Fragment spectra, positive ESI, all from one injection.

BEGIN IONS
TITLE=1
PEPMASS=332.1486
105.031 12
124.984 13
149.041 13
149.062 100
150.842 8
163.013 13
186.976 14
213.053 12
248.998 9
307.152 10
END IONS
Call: Best ion formula, uncertain: C18H22NO5+. A better scan would help confirm this. Some main peaks are unassigned, so the spectrum may be mixed. It comes off at 7.0 min.

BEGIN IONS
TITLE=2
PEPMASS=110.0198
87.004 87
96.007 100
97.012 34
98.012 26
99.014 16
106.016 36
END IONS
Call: Probably not a sample metabolite as such: magnesium adduct ion, MgC2H7O2Na+. A better scan would help confirm this. Confidence 0.80. It comes off at 7.1 min.

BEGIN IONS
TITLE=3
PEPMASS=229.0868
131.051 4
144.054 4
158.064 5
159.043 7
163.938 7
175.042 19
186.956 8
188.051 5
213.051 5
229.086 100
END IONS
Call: Ion formula C14H13O3+; adduct and structure open. A better scan would help confirm this. It comes off at 7.1 min.

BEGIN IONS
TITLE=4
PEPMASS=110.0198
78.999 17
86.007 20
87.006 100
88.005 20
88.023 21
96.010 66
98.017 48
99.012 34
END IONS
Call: Probably not a sample metabolite as such: magnesium adduct ion, MgC2H7O2Na+. Confidence 0.81. It comes off at 7.1 min.

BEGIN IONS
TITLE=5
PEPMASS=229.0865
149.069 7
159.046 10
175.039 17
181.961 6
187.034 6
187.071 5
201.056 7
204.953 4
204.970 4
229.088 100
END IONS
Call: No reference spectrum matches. Formula: undetermined. Losses from the precursor: C2H4 to 201.056. It comes off at 7.2 min.

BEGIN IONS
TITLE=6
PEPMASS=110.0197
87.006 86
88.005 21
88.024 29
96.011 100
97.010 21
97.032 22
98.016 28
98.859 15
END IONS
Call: Probably not a sample metabolite as such: magnesium adduct ion, MgC2H7O2Na+. A better scan would help confirm this. Confidence 0.80. It comes off at 7.2 min.

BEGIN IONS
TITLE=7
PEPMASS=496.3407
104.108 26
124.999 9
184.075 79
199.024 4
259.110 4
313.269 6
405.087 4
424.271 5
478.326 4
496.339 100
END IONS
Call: Ion formula C24H51NO7P+; adduct and structure open. A better scan would help confirm this. Confidence 0.97. It comes off at 7.3 min.
Peak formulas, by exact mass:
  m/z 496.339 precursor
  m/z 478.326 C24H49NO6P+ (H2O lost)
  m/z 184.075 C12H10NO+
  m/z 124.999 C2H6O4P+

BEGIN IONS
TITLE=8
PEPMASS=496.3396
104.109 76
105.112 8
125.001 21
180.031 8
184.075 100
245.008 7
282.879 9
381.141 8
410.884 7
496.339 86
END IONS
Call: Ion formula C24H51NO7P+; adduct and structure open. A better scan would help confirm this. Confidence 0.97. It comes off at 7.3 min.
Peak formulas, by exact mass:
  m/z 496.339 precursor
  m/z 184.075 C12H10NO+

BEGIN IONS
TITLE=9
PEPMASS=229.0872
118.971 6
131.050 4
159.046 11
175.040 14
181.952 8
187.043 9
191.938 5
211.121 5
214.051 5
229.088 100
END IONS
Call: Ion formula C14H13O3+; adduct and structure open. A better scan would help confirm this. It comes off at 7.6 min.

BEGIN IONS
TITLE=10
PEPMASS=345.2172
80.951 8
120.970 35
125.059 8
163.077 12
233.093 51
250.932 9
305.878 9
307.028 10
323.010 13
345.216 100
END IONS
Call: [M+Na]+ of C16H35O4P; a weak lead is Bis(2-ethylhexyl) phosphate, CCCCC(CC)COP(=O)(O)OCC(CC)CCCC or something close to it. It comes off at 7.7 min.

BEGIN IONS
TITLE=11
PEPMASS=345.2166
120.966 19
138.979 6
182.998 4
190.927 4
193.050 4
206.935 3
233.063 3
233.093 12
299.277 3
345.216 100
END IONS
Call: Best ion formula, uncertain: C16H35NaO4P+. It comes off at 7.8 min.

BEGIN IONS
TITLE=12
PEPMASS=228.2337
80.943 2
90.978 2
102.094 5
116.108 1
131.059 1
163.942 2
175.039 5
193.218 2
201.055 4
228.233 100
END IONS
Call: Best ion formula, uncertain: C14H30NO+. The call may need more than this one scan. It comes off at 7.9 min.

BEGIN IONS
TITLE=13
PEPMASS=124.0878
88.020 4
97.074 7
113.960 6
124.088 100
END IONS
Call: Best ion formula, uncertain: C6H10N3+. A better scan would help confirm this. It comes off at 8.0 min.

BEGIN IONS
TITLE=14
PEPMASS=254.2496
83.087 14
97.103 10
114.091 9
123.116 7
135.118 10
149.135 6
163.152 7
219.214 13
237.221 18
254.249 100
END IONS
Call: Best ion formula, uncertain: C16H32NO+. It comes off at 8.2 min.

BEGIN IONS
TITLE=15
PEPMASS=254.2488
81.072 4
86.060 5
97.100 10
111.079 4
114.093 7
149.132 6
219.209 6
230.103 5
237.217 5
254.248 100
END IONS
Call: Tentatively the lipid FA 16:1 amide (C16H31NO, [M+H]+). It comes off at 8.2 min.

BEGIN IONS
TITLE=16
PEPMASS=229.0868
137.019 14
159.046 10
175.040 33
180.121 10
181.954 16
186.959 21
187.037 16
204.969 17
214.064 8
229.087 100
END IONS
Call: Best ion formula, uncertain: C14H13O3+. It comes off at 8.3 min.

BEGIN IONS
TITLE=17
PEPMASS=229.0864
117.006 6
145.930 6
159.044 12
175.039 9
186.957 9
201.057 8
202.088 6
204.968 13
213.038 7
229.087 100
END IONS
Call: Ion formula C14H13O3+; adduct and structure open. A better scan would help confirm this. It comes off at 8.3 min.

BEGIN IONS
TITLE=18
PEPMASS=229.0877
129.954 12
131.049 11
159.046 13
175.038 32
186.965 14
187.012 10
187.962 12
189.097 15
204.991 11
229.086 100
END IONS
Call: Ion formula C14H13O3+; adduct and structure open. A better scan would help confirm this. It comes off at 8.3 min.

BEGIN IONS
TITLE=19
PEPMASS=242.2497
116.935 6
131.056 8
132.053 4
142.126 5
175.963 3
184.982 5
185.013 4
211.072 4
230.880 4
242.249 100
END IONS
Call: Best ion formula, uncertain: C15H32NO+. A better scan would help confirm this. It comes off at 8.5 min.

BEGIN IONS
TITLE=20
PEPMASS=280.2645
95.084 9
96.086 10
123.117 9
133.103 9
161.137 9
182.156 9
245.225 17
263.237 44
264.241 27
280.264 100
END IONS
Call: Tentatively the lipid FA 18:2 amide (C18H33NO, [M+H]+). It comes off at 8.6 min.

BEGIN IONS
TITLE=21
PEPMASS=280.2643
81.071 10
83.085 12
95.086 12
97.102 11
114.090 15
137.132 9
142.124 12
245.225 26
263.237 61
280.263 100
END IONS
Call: Tentatively the lipid FA 18:2 amide (C18H33NO, [M+H]+). Confidence 0.69. It comes off at 8.6 min.
Peak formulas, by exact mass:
  m/z 280.263 precursor
  m/z 263.237 C18H31O+ (NH3 lost)
  m/z 245.225 C18H29+ (H2O + NH3 lost)
  m/z 137.132 C10H17+
  m/z 114.090 C6H12NO+
  m/z 97.102 C7H13+
  m/z 95.086 C7H11+
  m/z 83.085 C6H11+
  m/z 81.071 C6H9+

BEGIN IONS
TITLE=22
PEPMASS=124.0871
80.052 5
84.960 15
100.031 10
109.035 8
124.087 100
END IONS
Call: Best ion formula, uncertain: C6H10N3+. A better scan would help confirm this. It comes off at 8.6 min.

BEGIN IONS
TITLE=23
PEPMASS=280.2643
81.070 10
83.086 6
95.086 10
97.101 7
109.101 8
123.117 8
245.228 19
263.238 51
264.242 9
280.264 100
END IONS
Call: Likely the lipid FA 18:2 amide (C18H33NO, [M+H]+). Confidence 0.82. It comes off at 8.6 min.
Peak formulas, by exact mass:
  m/z 280.264 precursor
  m/z 263.238 C18H31O+ (NH3 lost)
  m/z 245.228 C18H29+ (H2O + NH3 lost)
  m/z 123.117 C9H15+
  m/z 109.101 C8H13+
  m/z 97.101 C7H13+
  m/z 95.086 C7H11+
  m/z 83.086 C6H11+
  m/z 81.070 C6H9+

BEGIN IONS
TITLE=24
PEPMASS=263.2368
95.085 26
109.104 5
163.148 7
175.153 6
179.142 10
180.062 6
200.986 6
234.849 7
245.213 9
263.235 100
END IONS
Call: Best ion formula, uncertain: C18H31O+. It comes off at 8.6 min.

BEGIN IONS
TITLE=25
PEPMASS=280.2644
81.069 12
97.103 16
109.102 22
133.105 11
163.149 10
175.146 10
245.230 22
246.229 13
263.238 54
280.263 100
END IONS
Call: Tentatively the lipid FA 18:2 amide (C18H33NO, [M+H]+). Confidence 0.58. It comes off at 8.7 min.
Peak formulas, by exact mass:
  m/z 280.263 precursor
  m/z 263.238 C18H31O+ (NH3 lost)
  m/z 163.149 C12H19+
  m/z 109.102 C8H13+
  m/z 81.069 C6H9+

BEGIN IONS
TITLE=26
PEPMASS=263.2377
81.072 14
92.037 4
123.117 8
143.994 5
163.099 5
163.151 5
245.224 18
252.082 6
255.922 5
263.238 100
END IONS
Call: Best ion formula, uncertain: C18H31O+. It comes off at 8.7 min.

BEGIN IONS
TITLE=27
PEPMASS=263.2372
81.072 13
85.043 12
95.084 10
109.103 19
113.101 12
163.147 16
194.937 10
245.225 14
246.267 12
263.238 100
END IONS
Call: Ion formula C18H31O+; adduct and structure open. It comes off at 8.8 min.

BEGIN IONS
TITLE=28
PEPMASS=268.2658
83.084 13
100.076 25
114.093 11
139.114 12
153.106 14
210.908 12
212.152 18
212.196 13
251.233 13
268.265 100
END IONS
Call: Best ion formula, uncertain: C17H34NO+. A better scan would help confirm this. It comes off at 8.8 min.

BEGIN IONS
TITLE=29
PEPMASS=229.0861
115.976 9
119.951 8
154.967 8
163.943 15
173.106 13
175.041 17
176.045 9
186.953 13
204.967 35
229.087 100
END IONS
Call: Ion formula C14H13O3+; adduct and structure open. A better scan would help confirm this. It comes off at 8.9 min.

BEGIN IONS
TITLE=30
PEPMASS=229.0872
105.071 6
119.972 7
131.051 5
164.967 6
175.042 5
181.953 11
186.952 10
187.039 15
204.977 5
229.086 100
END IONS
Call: Ion formula C14H13O3+; adduct and structure open. A better scan would help confirm this. It comes off at 8.9 min.

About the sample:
Organism or sample type: Citrus sinensis
MS platform: maXis 4G
Preparation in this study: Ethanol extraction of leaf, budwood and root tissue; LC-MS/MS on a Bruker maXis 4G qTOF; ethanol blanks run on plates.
Genotype: rootstock 897 (Cleo x Flying Dragon Trifoliate)
Disease rating: 4
Health: Sick
Setting: orchard grove
Strain: Ruby Red scion
Material: Leaf
Extract: ethanol
Dataset: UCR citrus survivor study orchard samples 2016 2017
